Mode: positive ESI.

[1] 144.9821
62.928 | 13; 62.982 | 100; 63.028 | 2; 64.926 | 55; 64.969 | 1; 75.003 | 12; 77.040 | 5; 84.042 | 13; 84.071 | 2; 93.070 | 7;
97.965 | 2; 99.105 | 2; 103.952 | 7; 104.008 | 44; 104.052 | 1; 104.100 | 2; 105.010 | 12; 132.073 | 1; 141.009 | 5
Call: Reads as inorganic or metal-containing ion. A better scan would help confirm this. Confidence 0.78. tR 23.1 min.

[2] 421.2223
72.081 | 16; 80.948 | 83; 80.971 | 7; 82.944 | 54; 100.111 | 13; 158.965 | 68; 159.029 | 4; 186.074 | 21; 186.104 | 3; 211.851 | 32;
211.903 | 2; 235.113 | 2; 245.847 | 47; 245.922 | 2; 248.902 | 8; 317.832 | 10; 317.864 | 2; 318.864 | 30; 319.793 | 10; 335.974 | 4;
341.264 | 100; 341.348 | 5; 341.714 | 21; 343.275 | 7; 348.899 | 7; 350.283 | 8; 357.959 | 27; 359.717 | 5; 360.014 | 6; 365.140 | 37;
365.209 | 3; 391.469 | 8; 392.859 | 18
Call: Precursor loses SO3 to 341.264. By mass alone: 100.111 C6H14N+, 72.081 C4H10N+. tR 23.0 min.

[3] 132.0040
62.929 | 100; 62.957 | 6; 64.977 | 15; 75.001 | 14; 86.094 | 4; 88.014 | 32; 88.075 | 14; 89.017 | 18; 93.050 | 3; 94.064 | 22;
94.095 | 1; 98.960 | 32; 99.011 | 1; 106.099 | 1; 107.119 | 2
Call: Reads as inorganic or metal-containing ion. A better scan would help confirm this. Confidence 0.75. tR 23.0 min.

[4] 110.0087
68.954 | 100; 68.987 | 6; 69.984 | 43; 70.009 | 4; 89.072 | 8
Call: Reads as inorganic or metal-containing ion. Confidence 0.65. tR 22.9 min.

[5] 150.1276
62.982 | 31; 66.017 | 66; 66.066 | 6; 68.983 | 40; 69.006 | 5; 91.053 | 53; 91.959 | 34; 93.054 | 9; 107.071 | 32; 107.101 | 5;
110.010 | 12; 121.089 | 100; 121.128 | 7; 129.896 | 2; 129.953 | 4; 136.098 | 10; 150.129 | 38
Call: Composition C10H16N+; not identified further. Much of the strong signal is not assigned to this ion. tR 22.8 min.

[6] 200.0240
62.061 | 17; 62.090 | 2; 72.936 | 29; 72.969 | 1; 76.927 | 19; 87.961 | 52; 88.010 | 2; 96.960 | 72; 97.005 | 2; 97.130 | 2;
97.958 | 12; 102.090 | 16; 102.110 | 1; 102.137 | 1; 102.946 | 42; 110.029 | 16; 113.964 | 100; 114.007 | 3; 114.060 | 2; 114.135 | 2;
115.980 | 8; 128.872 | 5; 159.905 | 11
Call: Reads as inorganic or metal-containing ion. Confidence 0.80. tR 23.0 min.

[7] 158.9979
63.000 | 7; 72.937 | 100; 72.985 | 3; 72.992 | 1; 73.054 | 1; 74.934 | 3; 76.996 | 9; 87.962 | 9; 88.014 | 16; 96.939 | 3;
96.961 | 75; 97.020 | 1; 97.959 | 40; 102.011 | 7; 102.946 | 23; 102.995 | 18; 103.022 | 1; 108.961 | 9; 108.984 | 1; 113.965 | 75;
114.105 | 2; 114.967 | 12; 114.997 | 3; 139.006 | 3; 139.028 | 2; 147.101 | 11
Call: Reads as inorganic or metal-containing ion. Confidence 0.80. tR 23.0 min.

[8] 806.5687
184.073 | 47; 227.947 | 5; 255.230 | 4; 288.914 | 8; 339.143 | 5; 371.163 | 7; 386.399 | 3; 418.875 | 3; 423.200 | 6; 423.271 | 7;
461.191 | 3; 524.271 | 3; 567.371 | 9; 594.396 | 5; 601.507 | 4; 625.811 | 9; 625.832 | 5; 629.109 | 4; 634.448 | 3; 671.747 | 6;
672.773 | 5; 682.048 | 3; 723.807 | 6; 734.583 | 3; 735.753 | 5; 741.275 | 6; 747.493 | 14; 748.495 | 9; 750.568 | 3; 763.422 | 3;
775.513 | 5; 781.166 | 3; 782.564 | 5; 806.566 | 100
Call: Likely the lipid PC 38:6 (C46H80NO8P, [M+H]+). tR 22.7 min.

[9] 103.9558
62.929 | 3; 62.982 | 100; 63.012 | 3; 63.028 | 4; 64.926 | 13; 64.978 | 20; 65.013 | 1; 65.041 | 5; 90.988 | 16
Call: Reads as inorganic or metal-containing ion. A better scan would help confirm this. Confidence 0.78. tR 23.0 min.

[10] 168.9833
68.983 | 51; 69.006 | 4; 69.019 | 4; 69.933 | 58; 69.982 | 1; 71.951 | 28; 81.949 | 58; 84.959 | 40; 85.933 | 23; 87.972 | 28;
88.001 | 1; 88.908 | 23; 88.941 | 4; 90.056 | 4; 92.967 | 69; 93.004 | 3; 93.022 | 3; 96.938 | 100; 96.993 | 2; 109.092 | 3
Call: Reads as inorganic or metal-containing ion. Confidence 0.65. tR 23.1 min.

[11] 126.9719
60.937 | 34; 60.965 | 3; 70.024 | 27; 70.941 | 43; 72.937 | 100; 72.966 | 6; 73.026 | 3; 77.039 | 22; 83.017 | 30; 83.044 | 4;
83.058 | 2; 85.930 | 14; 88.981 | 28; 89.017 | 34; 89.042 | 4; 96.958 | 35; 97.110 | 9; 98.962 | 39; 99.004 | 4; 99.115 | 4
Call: Reads as inorganic or metal-containing ion. A better scan would help confirm this. Confidence 0.74. tR 23.0 min.

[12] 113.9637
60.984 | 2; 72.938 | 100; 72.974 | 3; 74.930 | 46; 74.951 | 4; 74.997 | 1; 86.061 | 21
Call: Reads as inorganic or metal-containing ion. Confidence 0.65. tR 22.9 min.

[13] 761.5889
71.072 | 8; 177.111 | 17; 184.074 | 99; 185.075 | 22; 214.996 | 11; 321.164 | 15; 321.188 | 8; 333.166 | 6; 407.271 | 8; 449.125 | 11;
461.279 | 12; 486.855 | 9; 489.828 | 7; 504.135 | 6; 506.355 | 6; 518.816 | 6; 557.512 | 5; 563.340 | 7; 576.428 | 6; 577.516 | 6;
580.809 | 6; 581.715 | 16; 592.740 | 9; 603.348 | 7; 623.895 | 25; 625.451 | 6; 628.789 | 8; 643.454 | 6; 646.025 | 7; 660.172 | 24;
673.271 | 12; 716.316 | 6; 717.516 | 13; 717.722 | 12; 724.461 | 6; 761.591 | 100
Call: Tentative composition C42H83NO8P+. The selected precursor is its M+1 isotope peak. tR 22.7 min.

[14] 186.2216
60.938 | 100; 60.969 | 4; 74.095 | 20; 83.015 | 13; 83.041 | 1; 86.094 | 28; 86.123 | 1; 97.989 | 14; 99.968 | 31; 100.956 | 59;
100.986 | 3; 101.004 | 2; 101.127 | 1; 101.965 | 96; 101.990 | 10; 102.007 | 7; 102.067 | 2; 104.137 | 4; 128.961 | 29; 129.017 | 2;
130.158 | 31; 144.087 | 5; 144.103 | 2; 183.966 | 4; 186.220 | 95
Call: Tentative composition C12H28N+. Much of the strong signal is not assigned to this ion. tR 22.7 min.

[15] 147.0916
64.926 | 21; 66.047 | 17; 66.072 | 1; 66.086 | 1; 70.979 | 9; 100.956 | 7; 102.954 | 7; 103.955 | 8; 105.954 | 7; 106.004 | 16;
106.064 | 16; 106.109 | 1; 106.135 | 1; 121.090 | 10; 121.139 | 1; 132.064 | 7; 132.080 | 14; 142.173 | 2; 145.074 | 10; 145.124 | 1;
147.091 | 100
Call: Tentative composition C9H11N2+. tR 22.7 min.

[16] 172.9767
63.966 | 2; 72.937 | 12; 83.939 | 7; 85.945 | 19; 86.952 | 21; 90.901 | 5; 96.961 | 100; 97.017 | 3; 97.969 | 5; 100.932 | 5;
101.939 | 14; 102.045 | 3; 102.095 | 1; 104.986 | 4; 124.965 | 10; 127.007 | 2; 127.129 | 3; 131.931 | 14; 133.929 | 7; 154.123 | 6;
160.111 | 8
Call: Reads as inorganic or metal-containing ion. Confidence 0.80. tR 23.0 min.

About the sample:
Sample origin: Homo sapiens
Instrument: 6540 Q-TOF LC/MS
Material: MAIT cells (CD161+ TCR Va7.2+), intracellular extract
Time: 16 h
Treatment: unstimulated control
Project: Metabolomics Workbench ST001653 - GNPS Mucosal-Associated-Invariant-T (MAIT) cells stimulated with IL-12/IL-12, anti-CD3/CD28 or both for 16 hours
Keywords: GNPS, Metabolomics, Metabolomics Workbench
